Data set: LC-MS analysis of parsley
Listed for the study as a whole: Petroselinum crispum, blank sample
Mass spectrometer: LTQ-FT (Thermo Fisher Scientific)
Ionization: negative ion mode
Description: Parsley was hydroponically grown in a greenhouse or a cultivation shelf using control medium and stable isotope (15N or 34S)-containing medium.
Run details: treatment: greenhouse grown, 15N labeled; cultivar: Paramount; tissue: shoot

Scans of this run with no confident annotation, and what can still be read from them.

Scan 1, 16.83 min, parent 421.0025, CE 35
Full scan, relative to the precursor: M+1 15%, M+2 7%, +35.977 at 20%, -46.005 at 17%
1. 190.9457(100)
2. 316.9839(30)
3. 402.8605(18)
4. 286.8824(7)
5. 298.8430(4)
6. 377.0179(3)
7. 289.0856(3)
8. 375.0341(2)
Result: Likely inorganic or metal-containing ion. (p = 0.65)

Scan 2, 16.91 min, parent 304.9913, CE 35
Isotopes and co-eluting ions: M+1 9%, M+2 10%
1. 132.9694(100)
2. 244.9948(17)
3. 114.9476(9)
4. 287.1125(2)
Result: Likely inorganic or metal-containing ion. (p = 0.65)

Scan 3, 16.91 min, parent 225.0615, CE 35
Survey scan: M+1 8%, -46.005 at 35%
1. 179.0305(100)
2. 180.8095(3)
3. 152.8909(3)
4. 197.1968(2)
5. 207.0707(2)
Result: Tentative composition C7H13O8-. Much of the strong signal is not assigned to this ion.

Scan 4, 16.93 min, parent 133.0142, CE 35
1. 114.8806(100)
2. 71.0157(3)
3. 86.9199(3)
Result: Ion C4H5O5-, likely [M-H]- of C4H6O5; structure open. Much of the strong signal is not assigned to this ion.

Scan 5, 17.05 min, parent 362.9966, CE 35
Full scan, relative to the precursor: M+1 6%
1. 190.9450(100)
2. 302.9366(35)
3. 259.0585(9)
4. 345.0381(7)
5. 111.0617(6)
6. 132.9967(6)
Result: Likely inorganic or metal-containing ion. A better scan would help confirm this. (p = 0.78)

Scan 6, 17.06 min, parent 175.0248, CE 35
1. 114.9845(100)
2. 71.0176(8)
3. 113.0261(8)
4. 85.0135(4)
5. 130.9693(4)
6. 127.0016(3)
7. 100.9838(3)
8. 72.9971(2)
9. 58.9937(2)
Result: Tentative composition C6H7O6-. A better scan would help confirm this. Much of the strong signal is not assigned to this ion.

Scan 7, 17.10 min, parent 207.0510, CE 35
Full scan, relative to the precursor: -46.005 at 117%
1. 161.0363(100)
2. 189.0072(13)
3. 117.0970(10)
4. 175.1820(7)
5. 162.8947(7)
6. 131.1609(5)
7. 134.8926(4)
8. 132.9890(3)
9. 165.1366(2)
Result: Tentative composition C7H11O7-. A better scan would help confirm this. Much of the strong signal is not assigned to this ion.

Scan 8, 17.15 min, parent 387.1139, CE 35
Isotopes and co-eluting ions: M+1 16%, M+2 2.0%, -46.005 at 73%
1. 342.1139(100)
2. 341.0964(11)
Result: Composition C13H23O13-; not identified further. A better scan would help confirm this.

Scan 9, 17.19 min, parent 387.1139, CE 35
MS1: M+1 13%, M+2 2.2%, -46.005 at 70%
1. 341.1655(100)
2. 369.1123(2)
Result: Composition C13H23O13-; not identified further. A better scan would help confirm this. Much of the strong signal is not assigned to this ion.

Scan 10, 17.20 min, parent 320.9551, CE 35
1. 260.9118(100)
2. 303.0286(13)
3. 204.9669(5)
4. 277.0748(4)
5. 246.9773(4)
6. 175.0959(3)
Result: Likely inorganic or metal-containing ion. (p = 0.65)

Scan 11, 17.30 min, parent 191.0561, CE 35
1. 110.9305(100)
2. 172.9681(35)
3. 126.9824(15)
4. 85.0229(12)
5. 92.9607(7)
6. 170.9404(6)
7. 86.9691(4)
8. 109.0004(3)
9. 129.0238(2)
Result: Tentative composition C7H11O6-. Much of the strong signal is not assigned to this ion. The spectrum may be mixed.

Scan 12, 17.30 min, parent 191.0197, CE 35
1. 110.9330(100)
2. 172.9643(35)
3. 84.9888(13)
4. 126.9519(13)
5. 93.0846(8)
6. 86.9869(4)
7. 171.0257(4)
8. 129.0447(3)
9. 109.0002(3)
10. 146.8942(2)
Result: Likely inorganic or metal-containing ion. A better scan would help confirm this. (p = 0.78) The spectrum may be mixed.

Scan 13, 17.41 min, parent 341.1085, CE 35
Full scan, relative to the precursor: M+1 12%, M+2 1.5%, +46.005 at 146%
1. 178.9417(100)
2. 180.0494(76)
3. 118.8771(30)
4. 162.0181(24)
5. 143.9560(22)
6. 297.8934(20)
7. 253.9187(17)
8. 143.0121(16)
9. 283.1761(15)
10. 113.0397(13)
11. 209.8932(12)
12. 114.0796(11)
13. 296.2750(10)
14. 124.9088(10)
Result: Tentative composition C12H21O11-. A better scan would help confirm this. Much of the strong signal is not assigned to this ion.

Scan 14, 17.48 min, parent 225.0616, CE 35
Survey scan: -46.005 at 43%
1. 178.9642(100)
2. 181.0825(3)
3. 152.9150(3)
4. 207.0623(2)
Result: Composition C7H13O8-; not identified further. A better scan would help confirm this. Much of the strong signal is not assigned to this ion.

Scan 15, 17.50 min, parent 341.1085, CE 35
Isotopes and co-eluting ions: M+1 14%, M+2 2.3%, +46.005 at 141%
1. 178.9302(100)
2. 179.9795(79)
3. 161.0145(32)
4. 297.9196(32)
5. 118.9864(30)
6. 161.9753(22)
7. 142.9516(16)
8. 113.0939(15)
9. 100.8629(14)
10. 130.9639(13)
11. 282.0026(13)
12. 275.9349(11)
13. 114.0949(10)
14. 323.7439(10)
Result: Tentative composition C12H21O11-. This ion alone may not settle the call. Much of the strong signal is not assigned to this ion.

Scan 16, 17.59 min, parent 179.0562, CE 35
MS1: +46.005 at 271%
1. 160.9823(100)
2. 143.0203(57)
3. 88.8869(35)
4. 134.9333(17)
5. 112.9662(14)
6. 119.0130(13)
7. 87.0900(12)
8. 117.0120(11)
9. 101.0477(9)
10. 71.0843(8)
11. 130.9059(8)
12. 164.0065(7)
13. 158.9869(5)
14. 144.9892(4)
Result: Tentative composition C6H11O6-. A better scan would help confirm this. Much of the strong signal is not assigned to this ion.

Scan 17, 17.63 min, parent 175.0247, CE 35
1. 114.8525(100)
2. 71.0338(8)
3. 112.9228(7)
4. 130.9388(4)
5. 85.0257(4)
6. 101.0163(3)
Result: Tentative composition C6H7O6-. A better scan would help confirm this. Much of the strong signal is not assigned to this ion.

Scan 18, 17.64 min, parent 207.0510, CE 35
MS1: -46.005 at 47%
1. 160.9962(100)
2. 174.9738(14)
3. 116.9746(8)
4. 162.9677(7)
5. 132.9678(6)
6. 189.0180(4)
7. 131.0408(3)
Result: Composition C7H11O7-; not identified further. A better scan would help confirm this. Much of the strong signal is not assigned to this ion.

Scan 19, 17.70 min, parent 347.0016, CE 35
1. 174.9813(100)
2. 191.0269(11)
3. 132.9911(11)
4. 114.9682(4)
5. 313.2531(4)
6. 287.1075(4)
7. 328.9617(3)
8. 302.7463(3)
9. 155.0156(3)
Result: Likely inorganic or metal-containing ion. A better scan would help confirm this. (p = 0.78)

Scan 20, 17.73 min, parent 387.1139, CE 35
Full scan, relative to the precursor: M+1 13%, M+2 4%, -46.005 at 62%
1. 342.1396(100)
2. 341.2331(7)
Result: Formula candidates: C16H24N2O5PS- 0.20.

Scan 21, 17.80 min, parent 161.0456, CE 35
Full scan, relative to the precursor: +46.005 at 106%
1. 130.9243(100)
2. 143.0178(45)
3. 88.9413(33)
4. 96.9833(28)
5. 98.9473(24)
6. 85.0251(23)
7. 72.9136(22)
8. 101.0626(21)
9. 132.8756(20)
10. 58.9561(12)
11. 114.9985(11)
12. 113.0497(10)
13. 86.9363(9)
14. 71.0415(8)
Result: Ion C6H9O5-, likely [M-H]- of C6H10O5; structure open. Much of the strong signal is not assigned to this ion.

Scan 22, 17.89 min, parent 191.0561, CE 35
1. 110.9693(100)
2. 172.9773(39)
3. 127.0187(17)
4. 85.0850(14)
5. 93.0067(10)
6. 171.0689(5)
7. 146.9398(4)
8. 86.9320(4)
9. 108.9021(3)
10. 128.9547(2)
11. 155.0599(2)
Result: Tentative composition C7H11O6-. A better scan would help confirm this. Much of the strong signal is not assigned to this ion. The spectrum may be mixed.

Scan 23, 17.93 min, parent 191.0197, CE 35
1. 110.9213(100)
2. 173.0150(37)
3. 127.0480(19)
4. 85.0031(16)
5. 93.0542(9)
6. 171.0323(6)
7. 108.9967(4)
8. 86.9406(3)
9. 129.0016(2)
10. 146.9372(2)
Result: Tentative composition C6H7O7-. A better scan would help confirm this. Much of the strong signal is not assigned to this ion. The spectrum may be mixed.

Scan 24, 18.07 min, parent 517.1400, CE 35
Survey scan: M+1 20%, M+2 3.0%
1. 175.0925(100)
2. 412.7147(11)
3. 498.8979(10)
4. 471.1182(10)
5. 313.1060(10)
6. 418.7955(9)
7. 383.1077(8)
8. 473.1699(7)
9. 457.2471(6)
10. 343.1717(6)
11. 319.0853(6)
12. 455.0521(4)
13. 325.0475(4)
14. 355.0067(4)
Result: Formula candidates: C29H23F2N2O3S- 0.46.

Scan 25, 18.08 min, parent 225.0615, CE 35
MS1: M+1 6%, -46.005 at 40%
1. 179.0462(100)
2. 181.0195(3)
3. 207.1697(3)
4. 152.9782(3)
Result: Tentative composition C7H13O8-. Much of the strong signal is not assigned to this ion.

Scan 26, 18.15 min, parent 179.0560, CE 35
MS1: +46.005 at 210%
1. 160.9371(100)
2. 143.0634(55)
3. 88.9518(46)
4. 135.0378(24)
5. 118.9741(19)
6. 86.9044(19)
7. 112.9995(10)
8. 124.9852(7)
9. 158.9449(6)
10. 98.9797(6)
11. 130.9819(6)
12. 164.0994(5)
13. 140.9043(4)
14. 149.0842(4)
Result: Tentative composition C6H11O6-. Much of the strong signal is not assigned to this ion.

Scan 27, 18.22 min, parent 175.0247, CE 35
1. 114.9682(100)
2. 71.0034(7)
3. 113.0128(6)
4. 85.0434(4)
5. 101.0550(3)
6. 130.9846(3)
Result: Composition C6H7O6-; not identified further. A better scan would help confirm this. Much of the strong signal is not assigned to this ion.

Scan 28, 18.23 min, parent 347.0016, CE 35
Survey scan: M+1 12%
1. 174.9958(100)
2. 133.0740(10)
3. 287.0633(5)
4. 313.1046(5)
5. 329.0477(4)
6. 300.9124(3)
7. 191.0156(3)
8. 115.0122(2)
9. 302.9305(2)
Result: Likely inorganic or metal-containing ion. A better scan would help confirm this. (p = 0.78)

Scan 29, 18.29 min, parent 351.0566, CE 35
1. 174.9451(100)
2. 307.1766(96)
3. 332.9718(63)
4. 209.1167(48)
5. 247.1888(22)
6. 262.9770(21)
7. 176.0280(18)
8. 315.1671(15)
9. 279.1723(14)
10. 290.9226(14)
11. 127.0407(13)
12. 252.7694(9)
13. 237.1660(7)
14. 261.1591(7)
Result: Tentative composition C12H15O12-. This ion alone may not settle the call. Much of the strong signal is not assigned to this ion.
